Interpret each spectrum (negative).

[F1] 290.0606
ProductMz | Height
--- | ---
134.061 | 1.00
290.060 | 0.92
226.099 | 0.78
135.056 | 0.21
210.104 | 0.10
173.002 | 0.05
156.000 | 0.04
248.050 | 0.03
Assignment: [M-H]- of C13H13N3O3S, probably CC(=O)Nc1ccc(S(=O)(=O)Nc2ccccn2)cc1. Class: Benzene and substituted derivatives.
Assigned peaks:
  290.060 precursor
  226.099 C13H12N3O-
  210.104 C13H12N3-
  173.002 C5H5N2O3S-
  135.056 C7H7N2O-
  134.061 C8H8NO- (*c1ccc(NC(C)=O)cc1)
Possible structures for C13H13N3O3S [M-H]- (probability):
  0.83 CC(=O)Nc1ccc(S(=O)(=O)Nc2ccccn2)cc1
  0.17 none of these

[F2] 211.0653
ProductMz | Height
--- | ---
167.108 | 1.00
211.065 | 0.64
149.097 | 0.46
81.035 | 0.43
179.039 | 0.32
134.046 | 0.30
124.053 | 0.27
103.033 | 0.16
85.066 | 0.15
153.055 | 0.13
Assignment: Mass differences fit CH4O to 179.039. No formula scored well. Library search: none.

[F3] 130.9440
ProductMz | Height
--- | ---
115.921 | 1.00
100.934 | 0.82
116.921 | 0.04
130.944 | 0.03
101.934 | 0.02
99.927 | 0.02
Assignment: Reads as inorganic or metal-containing ion.

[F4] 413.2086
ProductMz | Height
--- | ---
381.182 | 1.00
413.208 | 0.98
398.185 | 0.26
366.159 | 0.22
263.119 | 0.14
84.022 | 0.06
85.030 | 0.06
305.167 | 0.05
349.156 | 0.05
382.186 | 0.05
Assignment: Ion formula probably C23H29N2O5-.
Assigned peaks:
  413.208 precursor
  398.185 C22H26N2O5-•
  381.182 C22H25N2O4-
  366.159 C21H22N2O4-•
  349.156 C21H21N2O3-
  305.167 C20H21N2O-
  263.119 C17H15N2O-
  85.030 C4H5O2-
Possible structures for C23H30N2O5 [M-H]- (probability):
  0.06 Methyle reserpate, COC(=O)C1C2CC3c4[nH]c5cc(OC)ccc5c4CCN3CC2CC(O)C1OC
  0.05 7-Hydroxymitragynine, CCC1CN2CCC3(O)C(=Nc4cccc(OC)c43)C2CC1C(=COC)C(=O)OC
  0.03 Seredine, COC(=O)C1C(O)CCC2CN3CCc4c([nH]c5cc(OC)c(OC)cc45)C3CC21
  0.86 none of these

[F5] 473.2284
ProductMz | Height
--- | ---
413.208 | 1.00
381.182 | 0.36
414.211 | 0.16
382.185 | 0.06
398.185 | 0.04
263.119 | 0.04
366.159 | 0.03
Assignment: Ion formula probably C25H33N2O7-.
Assigned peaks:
  413.208 C23H29N2O5-
  381.182 C22H25N2O4-

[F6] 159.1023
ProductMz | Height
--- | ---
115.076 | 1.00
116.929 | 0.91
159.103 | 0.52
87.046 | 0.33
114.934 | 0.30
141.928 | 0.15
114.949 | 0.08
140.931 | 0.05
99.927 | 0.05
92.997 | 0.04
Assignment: Composition C8H15O3-; not identified further.

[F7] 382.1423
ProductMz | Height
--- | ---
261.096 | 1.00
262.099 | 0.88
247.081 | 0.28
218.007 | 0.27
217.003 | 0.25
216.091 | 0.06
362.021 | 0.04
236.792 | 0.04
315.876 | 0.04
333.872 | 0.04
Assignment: Ion formula probably C19H25ClNO5-. Some main peaks are unassigned, so the spectrum may be mixed.

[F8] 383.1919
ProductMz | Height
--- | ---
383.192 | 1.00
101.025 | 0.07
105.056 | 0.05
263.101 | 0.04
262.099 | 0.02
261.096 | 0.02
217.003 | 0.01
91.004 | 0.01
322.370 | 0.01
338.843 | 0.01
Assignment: Ion formula probably C16H31O10-.
Assigned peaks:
  383.192 precursor
  105.056 C4H9O3-
  101.025 C4H5O3-
  91.004 C2H3O4-
Possible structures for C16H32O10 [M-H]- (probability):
  0.27 CC(C)(C)CC(O)C(O)C(OC1OC(CO)C(O)C(O)C1O)C(O)CO
  0.05 CC(C)(C)CC(OC1OC(CO)C(O)C(O)C1O)C(O)C(O)C(O)CO
  0.04 CC(C)(C)CC(O)C(OC1OC(CO)C(O)C(O)C1O)C(O)C(O)CO
  0.03 CC(C)(C)CC(O)C(O)C(O)C(O)COC1OC(CO)C(O)C(O)C1O
  0.61 none of these

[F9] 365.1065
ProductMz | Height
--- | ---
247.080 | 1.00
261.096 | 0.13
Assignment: Candidate ion formulas, none certain: C18H21O6S- (59% of fragment height). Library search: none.

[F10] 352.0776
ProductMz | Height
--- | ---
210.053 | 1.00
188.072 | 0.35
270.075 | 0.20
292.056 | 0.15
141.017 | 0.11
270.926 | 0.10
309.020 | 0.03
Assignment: Mass differences fit C2H4O2 to 292.056. Candidate ion formulas, none certain: C14H14N3O8- (70% of fragment height). The first would be C14H15N3O8 as [M-H]-. Assuming C14H14N3O8-: fragment formulas: 292.056 C12H10N3O6-, 188.072 C11H10NO2-. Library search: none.

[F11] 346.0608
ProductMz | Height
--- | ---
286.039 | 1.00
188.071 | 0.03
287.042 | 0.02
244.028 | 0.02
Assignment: Mass differences fit C2H4O2 to 286.039. No formula scored well. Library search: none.

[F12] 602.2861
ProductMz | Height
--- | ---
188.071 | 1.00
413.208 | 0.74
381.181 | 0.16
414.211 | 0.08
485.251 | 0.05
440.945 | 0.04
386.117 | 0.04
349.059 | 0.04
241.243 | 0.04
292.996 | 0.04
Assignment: Ion formula probably C34H40N3O7-.
Assigned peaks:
  413.208 C23H29N2O5-
  381.181 C22H25N2O4-
  188.071 C11H10NO2-

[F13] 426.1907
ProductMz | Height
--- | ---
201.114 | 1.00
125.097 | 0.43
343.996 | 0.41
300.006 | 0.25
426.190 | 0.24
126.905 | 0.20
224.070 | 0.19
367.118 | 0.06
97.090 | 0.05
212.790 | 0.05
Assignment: A weak lead: LPC 9:1;O2, C17H34NO9P, [M-H]-.
Assigned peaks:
  426.190 precursor
  224.070 C7H15NO5P-
  201.114 C10H17O4-
  125.097 C8H13O-

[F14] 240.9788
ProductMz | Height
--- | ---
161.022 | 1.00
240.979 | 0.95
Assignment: C7H4F3O4S-; most likely C7H5F3O4S as [M-H]-. No structure assigned.
Assigned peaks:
  240.979 precursor
  161.022 C7H4F3O-
Possible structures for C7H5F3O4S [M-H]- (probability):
  0.10 [3-(trifluoromethyl)phenyl] hydrogen sulfate, O=S(=O)(O)Oc1cccc(C(F)(F)F)c1 (in silico)
  0.90 none of these

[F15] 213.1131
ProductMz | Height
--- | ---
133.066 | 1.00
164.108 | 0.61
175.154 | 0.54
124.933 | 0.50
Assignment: Composition C11H17O4-; not identified further. Some main peaks are unassigned, so the spectrum may be mixed.

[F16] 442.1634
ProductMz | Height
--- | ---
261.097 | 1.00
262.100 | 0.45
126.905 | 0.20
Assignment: No formula scored well. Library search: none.

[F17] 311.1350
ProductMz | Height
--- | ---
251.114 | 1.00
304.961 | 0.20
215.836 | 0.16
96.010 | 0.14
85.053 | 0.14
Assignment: Mass differences fit C2H4O2 to 251.114. Candidate ion formulas, none certain: C13H19N4O5- (67% of fragment height). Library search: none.

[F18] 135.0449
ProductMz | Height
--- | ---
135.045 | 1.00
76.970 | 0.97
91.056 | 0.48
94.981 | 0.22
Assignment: C8H7O2-; most likely C8H8O2 as [M-H]-. No structure assigned.

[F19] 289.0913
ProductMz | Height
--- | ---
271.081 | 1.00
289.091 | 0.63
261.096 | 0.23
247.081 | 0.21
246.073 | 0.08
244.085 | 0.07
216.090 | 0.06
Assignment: Mass differences fit H2O to 271.081, CO to 261.096, C2H2O to 247.081. Candidate ion formulas, none certain: C16H17O3S- (60% of fragment height). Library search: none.

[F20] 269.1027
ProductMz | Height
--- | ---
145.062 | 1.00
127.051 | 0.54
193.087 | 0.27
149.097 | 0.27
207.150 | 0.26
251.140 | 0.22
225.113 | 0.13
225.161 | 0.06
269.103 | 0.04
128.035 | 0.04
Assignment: Mass differences fit CO2 to 225.113. No formula scored well. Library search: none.

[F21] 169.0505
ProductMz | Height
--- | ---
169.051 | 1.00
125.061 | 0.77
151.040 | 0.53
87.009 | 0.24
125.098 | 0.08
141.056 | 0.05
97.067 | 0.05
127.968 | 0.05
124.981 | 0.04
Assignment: [M-H]- of C8H10O4; best candidate, uncertain: cyclohex-4-ene-1,2-dicarboxylic acid, O=C(O)C1CC=CCC1C(=O)O.
Assigned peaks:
  169.051 precursor
  151.040 C8H7O3-
  141.056 C7H9O3-
  125.061 C7H9O2-
  97.067 C6H9O-
  87.009 C3H3O3-
Possible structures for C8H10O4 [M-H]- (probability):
  0.64 cyclohex-4-ene-1,2-dicarboxylic acid, O=C(O)C1CC=CCC1C(=O)O
  0.36 none of these

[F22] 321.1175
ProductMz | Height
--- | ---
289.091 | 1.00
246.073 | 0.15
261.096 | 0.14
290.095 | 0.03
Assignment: Mass differences fit CH4O to 289.091, C2H4O2 to 261.096. No formula scored well. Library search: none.

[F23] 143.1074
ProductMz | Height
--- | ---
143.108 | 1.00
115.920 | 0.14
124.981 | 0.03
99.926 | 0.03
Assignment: Composition C8H15O2-; not identified further.

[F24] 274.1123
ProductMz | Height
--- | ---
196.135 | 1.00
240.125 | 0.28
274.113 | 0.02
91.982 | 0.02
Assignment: Mass differences fit H2S to 240.125. Candidate ion formulas, none certain: C12H20NO4S- (82% of fragment height). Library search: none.

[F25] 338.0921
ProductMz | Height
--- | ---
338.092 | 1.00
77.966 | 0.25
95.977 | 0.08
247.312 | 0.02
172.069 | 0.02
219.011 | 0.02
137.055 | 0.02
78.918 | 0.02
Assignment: [M-H]- of C12H21NO8S; a weak lead is topiramate, CC1(C)OC2COC3(COS(N)(=O)=O)OC(C)(C)OC3C2O1 or something close to it. Class: Dioxolopyrans.
Assigned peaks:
  338.092 precursor
  219.011 C11H7O3S-
Possible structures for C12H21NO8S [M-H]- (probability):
  0.61 topiramate, CC1(C)OC2COC3(COS(N)(=O)=O)OC(C)(C)OC3C2O1
  0.08 CC1(C)OC2COC3(COC(C)(C)O3)C(OS(N)(=O)=O)C2O1
  0.06 CC1(C)OCC2OC3(COS(N)(=O)=O)OC(C)(C)OC3C2O1
  0.05 CCC1OC2COC3(COS(N)(=O)=O)OC(C)(C)OC3C2O1
  0.20 none of these

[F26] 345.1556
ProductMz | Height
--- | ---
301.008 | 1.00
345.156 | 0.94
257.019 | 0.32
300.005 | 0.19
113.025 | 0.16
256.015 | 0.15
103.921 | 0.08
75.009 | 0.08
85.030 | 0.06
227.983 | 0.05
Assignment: Ion formula probably C16H25O8-. This spectrum alone may not be enough to confirm it.

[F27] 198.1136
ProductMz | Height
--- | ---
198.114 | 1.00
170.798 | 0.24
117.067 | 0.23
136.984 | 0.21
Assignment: Ion formula probably C10H16NO3-.

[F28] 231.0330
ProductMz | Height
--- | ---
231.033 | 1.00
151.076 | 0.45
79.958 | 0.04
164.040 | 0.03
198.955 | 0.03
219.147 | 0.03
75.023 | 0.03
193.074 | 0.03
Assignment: [M-H]- of C9H12O5S; best candidate, uncertain: (3-hydroxy-2,4,5-trimethylphenyl) hydrogen sulfate, Cc1cc(OS(=O)(=O)O)c(C)c(O)c1C.
Assigned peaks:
  231.033 precursor
  151.076 C9H11O2-
Possible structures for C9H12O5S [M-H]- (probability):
  0.57 (3-hydroxy-2,4,5-trimethylphenyl) hydrogen sulfate, Cc1cc(OS(=O)(=O)O)c(C)c(O)c1C
  0.43 none of these

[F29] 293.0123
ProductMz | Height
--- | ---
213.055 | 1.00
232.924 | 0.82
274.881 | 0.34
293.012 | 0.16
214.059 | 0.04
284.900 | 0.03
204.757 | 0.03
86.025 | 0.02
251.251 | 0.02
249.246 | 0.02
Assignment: Ion formula probably C13H9O6S-.

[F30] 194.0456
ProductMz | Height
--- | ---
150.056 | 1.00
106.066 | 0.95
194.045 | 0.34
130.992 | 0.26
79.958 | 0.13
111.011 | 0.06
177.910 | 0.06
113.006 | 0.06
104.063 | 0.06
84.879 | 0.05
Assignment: C9H8NO4-; most likely C9H9NO4 as [M-H]-. No structure assigned.
Assigned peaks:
  194.045 precursor
  150.056 C8H8NO2-
  106.066 C7H8N-

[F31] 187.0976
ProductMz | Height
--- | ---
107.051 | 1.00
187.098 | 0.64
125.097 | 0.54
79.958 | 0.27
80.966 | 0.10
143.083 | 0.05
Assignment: [M-H]- of C9H16O4; best candidate, uncertain: Azelaic acid, O=C(O)CCCCCCCC(=O)O. This spectrum alone may not be enough to confirm it.
Assigned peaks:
  187.098 precursor
  125.097 C8H13O-
  107.051 C7H7O-
Possible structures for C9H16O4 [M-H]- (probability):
  0.63 Azelaic acid, O=C(O)CCCCCCCC(=O)O
  0.37 none of these

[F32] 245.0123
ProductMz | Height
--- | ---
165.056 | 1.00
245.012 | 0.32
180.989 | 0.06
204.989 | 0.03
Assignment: C9H9O6S-; most likely C9H10O6S as [M-H]-. No structure assigned.
Assigned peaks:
  245.012 precursor
  165.056 C9H9O3-

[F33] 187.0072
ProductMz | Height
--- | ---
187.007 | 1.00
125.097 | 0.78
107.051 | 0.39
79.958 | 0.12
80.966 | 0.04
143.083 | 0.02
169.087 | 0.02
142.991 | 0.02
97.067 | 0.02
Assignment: C7H7O4S-; most likely C7H8O4S as [M-H]-. No structure assigned.

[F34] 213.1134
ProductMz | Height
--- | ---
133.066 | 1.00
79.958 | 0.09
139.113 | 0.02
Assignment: C11H17O4-; most likely C11H18O4 as [M-H]-. No structure assigned.
Assigned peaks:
  133.066 C9H9O-
